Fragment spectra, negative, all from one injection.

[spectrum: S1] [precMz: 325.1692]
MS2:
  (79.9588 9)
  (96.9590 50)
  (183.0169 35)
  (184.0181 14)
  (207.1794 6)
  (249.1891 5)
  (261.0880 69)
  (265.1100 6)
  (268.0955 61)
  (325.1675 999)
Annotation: Ion formula probably C14H29O6S-. Another ion of the same compound would help confirm this. RT 0.6 min. CE 30.

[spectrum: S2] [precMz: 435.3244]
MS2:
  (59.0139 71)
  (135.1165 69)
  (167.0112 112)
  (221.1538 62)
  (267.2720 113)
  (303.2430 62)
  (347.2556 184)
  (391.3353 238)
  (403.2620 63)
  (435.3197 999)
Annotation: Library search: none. No formula scored well. Mass differences fit CO2 to 391.3353. Small ions: 59.0139 C2H3O2-. RT 0.6 min. CE 30.

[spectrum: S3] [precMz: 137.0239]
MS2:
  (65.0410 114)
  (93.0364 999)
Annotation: Ion formula C7H5O3-; adduct and structure open. This scan alone may not settle the call. RT 0.6 min. CE 30.

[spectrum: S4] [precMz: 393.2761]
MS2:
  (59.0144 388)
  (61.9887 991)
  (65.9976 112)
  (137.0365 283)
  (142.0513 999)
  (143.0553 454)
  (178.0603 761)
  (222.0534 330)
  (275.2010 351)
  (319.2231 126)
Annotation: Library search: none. No formula scored well. Small ions: 142.0513 C6H8NO3-, 59.0144 C2H3O2-. RT 0.6 min. CE 30.

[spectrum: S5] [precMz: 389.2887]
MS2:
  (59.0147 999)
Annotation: Ion formula probably C21H41O6-. This scan alone may not settle the call. RT 0.6 min. CE 30.
Peak assignments: 59.0147 = C2H3O2-

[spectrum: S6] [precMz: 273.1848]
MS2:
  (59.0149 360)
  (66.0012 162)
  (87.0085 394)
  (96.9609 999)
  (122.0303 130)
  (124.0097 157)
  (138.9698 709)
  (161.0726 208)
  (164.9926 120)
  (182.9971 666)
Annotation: Ion formula probably C16H26NaO2-. Another ion of the same compound would help confirm this. Much of the strong signal is not assigned to this ion. RT 0.6 min. CE 30.

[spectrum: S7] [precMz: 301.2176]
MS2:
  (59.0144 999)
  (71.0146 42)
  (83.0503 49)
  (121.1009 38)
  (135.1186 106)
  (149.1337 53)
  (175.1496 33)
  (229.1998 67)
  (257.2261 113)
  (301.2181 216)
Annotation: Tentatively the lipid FA 20:5 (C20H30O2, [M-H]-). RT 0.6 min. CE 30.
Peak assignments: 59.0144 = C2H3O2-; 71.0146 = C3H3O2-; 83.0503 = C5H7O-; 135.1186 = C10H15-; 149.1337 = C11H17-; 257.2261 = C19H29- (CO2 lost); 301.2181 = precursor

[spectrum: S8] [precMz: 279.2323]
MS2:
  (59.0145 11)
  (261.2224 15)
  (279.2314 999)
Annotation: Ion formula C18H31O2-; adduct and structure open. Likely class: Fatty Acyls. Possibly formed in the source. RT 0.6 min. CE 30.
Peak assignments: 59.0145 = C2H3O2-; 261.2224 = C18H29O- (H2O lost); 279.2314 = precursor

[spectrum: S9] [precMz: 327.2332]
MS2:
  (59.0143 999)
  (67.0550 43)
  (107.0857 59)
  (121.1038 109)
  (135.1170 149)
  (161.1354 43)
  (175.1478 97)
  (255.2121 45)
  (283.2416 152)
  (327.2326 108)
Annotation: Tentatively the lipid FA 22:6 (C22H32O2, [M-H]-). RT 0.6 min. CE 30.
Peak assignments: 59.0143 = C2H3O2-; 67.0550 = C5H7-; 107.0857 = C8H11-; 135.1170 = C10H15-; 175.1478 = C13H19-; 255.2121 = C19H27- (C3H4O2 lost); 283.2416 = C21H31- (CO2 lost); 327.2326 = precursor

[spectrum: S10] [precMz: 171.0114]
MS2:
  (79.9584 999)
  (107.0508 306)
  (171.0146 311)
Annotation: Likely p-Toluenesulfonic acid, Cc1ccc(S(=O)(=O)O)cc1 (C7H8O3S, [M-H]-). RT 0.6 min. CE 30.
Peak assignments: 107.0508 = C7H7O- (O2S lost)
Possible structures for C7H8O3S [M-H]- (probability): p-Toluenesulfonic acid, Cc1ccc(S(=O)(=O)O)cc1 0.80; 2-Methylbenzenesulfonic acid, Cc1ccccc1S(=O)(=O)O 0.09; something else 0.11

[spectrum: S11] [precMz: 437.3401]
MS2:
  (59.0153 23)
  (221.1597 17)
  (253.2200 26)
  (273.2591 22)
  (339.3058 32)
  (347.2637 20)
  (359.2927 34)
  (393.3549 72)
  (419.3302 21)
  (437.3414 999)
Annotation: Ion formula probably C30H45O2-. RT 0.6 min. CE 30.
Peak assignments: 273.2591 = C20H33-; 339.3058 = C25H39- (C5H6O2 lost); 359.2927 = C24H39O2- (C6H6 lost); 393.3549 = C29H45- (CO2 lost); 419.3302 = C30H43O- (H2O lost); 437.3414 = precursor

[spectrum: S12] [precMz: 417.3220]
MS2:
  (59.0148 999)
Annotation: Ion formula probably C23H45O6-. This scan alone may not settle the call. RT 0.6 min. CE 30.
Peak assignments: 59.0148 = C2H3O2-

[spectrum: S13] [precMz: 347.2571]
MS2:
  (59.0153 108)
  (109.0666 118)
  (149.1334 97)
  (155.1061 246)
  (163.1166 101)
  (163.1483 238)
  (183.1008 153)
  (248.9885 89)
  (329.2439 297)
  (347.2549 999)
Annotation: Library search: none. No formula scored well. Small ions: 149.1334 C11H17-, 109.0666 C7H9O-. RT 0.6 min. CE 30.

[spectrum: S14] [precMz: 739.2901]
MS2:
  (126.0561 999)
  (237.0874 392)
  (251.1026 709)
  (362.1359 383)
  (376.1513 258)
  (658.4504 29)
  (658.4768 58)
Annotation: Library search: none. Ranked ion formulas (unconfirmed): C34H47N2O16- (90% of fragment height). RT 0.6 min. CE 30.

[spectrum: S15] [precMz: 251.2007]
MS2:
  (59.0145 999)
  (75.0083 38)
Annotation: Ion formula probably C16H27O2-. Possibly formed in the source. The spectrum may be mixed. RT 0.7 min. CE 30.
Peak assignments: 59.0145 = C2H3O2-

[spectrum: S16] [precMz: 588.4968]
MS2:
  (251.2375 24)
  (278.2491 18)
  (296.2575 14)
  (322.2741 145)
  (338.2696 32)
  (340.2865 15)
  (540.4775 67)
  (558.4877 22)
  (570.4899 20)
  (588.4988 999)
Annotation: Ion formula probably C37H66NO4-. RT 0.6 min. CE 30.
Peak assignments: 251.2375 = C17H31O-; 278.2491 = C18H32NO-; 296.2575 = C18H34NO2-; 322.2741 = C20H36NO2-; 338.2696 = C20H36NO3-; 340.2865 = C20H38NO3-; 540.4775 = C36H62NO2- (CH4O2 lost); 558.4877 = C36H64NO3- (CH2O lost); 570.4899 = C37H64NO3- (H2O lost); 588.4988 = precursor

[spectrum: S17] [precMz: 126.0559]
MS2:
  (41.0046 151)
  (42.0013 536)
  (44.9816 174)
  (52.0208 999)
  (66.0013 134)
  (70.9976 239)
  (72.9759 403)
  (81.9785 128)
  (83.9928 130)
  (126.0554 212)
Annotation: Ion formula C6H8NO2-; adduct and structure open. This scan alone may not settle the call. Much of the strong signal is not assigned to this ion. RT 0.6 min. CE 30.

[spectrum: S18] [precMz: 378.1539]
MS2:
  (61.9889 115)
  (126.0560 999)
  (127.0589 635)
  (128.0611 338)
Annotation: Ion formula probably C19H24NO7-. RT 0.6 min. CE 30.
Peak assignments: 126.0560 = C6H8NO2-

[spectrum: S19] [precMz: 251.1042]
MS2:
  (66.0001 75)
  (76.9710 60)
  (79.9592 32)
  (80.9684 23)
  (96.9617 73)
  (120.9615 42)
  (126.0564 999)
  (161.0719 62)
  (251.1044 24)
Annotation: Ion formula probably C12H15N2O4-. RT 0.6 min. CE 30.
Peak assignments: 126.0564 = C6H8NO2-; 161.0719 = C9H9N2O- (C3H6O3 lost); 251.1044 = precursor

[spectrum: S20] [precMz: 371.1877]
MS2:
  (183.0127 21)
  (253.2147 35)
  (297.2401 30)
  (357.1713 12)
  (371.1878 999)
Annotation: Ion formula probably C19H31O5S-. Another ion of the same compound would help confirm this. RT 0.6 min. CE 30.

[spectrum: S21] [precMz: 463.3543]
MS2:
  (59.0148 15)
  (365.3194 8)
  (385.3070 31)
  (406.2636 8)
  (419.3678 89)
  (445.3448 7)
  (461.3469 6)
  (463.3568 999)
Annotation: Likely the lipid FA 32:8 (C32H48O2, [M-H]-). This scan alone may not settle the call. RT 0.6 min. CE 30.
Peak assignments: 59.0148 = C2H3O2-; 365.3194 = C27H41- (C5H6O2 lost); 419.3678 = C31H47- (CO2 lost); 445.3448 = C32H45O- (H2O lost); 463.3568 = precursor

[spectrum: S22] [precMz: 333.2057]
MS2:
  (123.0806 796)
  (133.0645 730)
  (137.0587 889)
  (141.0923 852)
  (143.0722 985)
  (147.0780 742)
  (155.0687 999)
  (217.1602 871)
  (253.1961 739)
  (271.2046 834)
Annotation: Ion formula C20H29O4-; adduct and structure open. RT 0.6 min. CE 30.

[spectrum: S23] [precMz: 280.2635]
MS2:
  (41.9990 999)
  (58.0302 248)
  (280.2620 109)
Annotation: Ion formula probably C18H34NO-. RT 0.6 min. CE 30.
Peak assignments: 41.9990 = CNO-; 58.0302 = C2H4NO-; 280.2620 = precursor

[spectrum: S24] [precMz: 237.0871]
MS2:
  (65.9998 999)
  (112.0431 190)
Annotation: Ion formula C11H13N2O4-; adduct and structure open. This scan alone may not settle the call. RT 0.6 min. CE 30.

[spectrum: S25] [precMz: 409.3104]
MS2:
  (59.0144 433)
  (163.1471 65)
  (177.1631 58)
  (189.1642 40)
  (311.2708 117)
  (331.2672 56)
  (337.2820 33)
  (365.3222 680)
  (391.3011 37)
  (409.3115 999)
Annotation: Tentatively the lipid FA 28:7 (C28H42O2, [M-H]-). RT 0.6 min. CE 30.
Peak assignments: 59.0144 = C2H3O2-; 189.1642 = C14H21-; 365.3222 = C27H41- (CO2 lost); 391.3011 = C28H39O- (H2O lost); 409.3115 = precursor

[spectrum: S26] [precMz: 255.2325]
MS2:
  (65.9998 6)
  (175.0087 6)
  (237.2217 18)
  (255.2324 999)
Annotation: C16H31O2-; most likely C16H32O2 as [M-H]-. No structure assigned. Likely class: Fatty Acyls. RT 0.6 min. CE 30.
Peak assignments: 237.2217 = C16H29O- (H2O lost); 255.2324 = precursor

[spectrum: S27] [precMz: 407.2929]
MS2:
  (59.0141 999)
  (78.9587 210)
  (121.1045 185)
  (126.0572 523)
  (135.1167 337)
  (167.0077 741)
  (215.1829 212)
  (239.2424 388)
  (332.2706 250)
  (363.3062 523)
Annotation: Tentatively the lipid FA 28:8 (C28H40O2, [M-H]-). RT 0.6 min. CE 30.

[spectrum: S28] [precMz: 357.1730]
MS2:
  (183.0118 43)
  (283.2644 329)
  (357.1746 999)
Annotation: Ion formula probably C18H29O5S-. Another ion of the same compound would help confirm this. RT 0.6 min. CE 30.

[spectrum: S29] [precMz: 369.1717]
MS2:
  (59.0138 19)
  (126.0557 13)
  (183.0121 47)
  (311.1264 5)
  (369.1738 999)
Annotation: Ion formula probably C19H29O5S-. Another ion of the same compound would help confirm this. RT 0.6 min. CE 30.
Peak assignments: 59.0138 = C2H3O2-; 183.0121 = C8H7O3S-; 369.1738 = precursor

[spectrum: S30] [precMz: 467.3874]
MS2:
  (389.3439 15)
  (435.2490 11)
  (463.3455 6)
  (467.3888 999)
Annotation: Ion formula probably C32H51O2-. RT 0.6 min. CE 30.

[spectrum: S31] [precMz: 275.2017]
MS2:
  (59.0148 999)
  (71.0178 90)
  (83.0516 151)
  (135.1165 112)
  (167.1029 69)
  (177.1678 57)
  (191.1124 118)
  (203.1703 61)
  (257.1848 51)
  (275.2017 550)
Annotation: C18H27O2-; most likely C18H28O2 as [M-H]-. No structure assigned. This scan alone may not settle the call. RT 0.6 min. CE 30.
Peak assignments: 59.0148 = C2H3O2-; 275.2017 = precursor

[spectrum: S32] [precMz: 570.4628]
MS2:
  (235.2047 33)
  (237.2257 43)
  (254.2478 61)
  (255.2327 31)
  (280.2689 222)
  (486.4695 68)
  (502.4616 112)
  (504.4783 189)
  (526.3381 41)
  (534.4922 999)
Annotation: C34H65ClNO3-; most likely C34H65NO3 as [M+Cl]-. No structure assigned. RT 0.6 min. CE 30.
Peak assignments: 254.2478 = C16H32NO-; 486.4695 = C33H60NO- (CH5ClO2 lost); 502.4616 = C33H60NO2- (CH5ClO lost); 504.4783 = C33H62NO2- (CH3ClO lost); 534.4922 = C34H64NO3- (HCl lost)

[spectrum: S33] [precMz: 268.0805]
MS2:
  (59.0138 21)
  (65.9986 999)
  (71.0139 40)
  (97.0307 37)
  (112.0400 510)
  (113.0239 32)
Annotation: Ion formula probably C12H14NO6-. Another ion of the same compound would help confirm this. RT 0.7 min. CE 30.
Peak assignments: 65.9986 = C3NO-; 112.0400 = C5H6NO2-

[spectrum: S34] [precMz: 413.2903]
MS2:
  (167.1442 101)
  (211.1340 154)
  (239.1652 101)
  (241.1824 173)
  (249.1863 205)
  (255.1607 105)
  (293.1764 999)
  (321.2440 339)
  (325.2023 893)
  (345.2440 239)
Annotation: Ion formula probably C23H41O6-. RT 0.6 min. CE 30.
Peak assignments: 167.1442 = C11H19O-; 211.1340 = C12H19O3-; 239.1652 = C14H23O3-; 241.1824 = C14H25O3-; 249.1863 = C16H25O2-; 255.1607 = C14H23O4-; 321.2440 = C20H33O3- (C3H8O3 lost); 325.2023 = C18H29O5- (C5H12O lost); 345.2440 = C22H33O3- (CH8O3 lost)

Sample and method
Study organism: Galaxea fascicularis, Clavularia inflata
Acquired on: ABI Sciex 6600 TripleTOF
Study design: Two symbiotic corals, the stony coral Galaxea fascicularis and the soft coral Clavularia inflata, were exposed to acute heat stress (33 °C for 72 h) or kept at 27 °C. Whole holobiont metabolomes were compared to identify lineage-specific thermal responses.
Run details: treatment: control (27 °C); time: 72 h; method: HILIC, negative mode; material: whole coral holobiont; chromatography: HILIC; ACQUITY UPLC BEH Amide (100 x 2.1mm,1.7um)
Data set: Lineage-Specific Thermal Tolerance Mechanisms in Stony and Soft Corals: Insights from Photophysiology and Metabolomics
